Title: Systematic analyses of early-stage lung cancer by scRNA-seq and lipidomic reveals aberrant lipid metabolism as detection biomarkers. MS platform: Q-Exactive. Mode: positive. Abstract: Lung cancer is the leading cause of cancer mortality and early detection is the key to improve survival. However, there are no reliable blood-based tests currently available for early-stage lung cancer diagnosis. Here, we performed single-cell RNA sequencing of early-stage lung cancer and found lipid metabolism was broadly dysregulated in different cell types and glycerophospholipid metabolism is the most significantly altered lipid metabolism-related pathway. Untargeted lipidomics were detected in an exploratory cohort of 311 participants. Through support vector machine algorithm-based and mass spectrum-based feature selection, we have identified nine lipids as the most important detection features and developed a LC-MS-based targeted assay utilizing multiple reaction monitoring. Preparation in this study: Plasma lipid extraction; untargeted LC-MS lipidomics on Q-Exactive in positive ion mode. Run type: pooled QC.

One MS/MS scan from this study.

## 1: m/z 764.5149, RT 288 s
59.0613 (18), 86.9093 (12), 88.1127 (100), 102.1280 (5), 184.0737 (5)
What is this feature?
Low-mass fragments fit 88.1127 C5H14N+, 59.0613 C2H7N2+.
